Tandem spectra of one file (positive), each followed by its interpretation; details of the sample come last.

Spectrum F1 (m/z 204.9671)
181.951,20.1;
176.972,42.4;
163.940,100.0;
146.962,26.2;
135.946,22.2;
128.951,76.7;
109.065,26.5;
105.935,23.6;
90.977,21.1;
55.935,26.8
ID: Reads as inorganic or metal-containing ion. Confidence 0.80. Retention time: 10.7 min.

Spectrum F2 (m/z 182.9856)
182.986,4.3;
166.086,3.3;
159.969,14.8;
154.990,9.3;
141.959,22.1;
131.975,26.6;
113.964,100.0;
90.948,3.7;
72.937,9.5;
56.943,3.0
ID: Reads as inorganic or metal-containing ion. Confidence 0.80. Retention time: 10.7 min.

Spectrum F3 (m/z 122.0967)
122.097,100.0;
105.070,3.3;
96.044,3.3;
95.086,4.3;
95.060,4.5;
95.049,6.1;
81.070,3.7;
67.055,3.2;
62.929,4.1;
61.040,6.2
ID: Peaks explained: 105.070 C8H9+, 95.086 C7H11+, 81.070 C6H9+. Best ion formula, uncertain: C8H12N+. Retention time: 10.8 min.

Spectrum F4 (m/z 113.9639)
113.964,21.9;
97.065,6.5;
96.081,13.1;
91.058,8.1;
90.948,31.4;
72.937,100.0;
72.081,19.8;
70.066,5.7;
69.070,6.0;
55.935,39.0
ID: Likely iron adduct ion: FeC2H4NO+. Confidence 0.97. Retention time: 10.8 min.

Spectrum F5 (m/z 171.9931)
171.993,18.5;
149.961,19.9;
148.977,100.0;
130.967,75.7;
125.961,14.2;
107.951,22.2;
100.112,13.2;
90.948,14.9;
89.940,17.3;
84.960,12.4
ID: Reads as inorganic or metal-containing ion. Confidence 0.80. Retention time: 10.8 min.

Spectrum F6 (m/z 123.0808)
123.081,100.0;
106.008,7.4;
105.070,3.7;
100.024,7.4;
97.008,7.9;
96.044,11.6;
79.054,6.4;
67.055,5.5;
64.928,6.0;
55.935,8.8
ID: Peaks explained: 105.070 C8H9+, 79.054 C6H7+, 67.055 C5H7+. Ion C8H11O+, likely [M+H]+ of C8H10O; structure open. Retention time: 10.8 min.

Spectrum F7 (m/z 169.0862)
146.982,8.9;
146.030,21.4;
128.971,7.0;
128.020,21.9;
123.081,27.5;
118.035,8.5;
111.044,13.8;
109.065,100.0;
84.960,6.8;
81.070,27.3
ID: Ion C9H13O3+, likely [M+H]+ of C9H12O3; structure open. Confidence 0.89. Retention time: 10.9 min.
Candidates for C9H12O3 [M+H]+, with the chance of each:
  3,5-dimethyl-5-(2-oxopropyl)furan-2-one, CC(=O)CC1(C)C=C(C)C(=O)O1, p=0.16
  3-methyl-2-(3-oxobutyl)-2H-furan-5-one, CC(=O)CCC1OC(=O)C=C1C, p=0.08
  CC(=O)CCC1=C(C)COC1=O (in silico), p=0.07
  CC(=O)CC1OC(=O)C(C)=C1C (in silico), p=0.03
  other, p=0.66

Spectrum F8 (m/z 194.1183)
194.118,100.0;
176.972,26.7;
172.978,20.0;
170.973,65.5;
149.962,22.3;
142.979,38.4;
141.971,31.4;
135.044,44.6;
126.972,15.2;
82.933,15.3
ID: Composition C11H16NO2+; not identified further. A better scan would help confirm this. Much of the strong signal is not assigned to this ion. Retention time: 10.9 min.

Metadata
Acquired on: Q Exactive
Run type: blank
Project: Nicotine Feeding Response Metabolomics
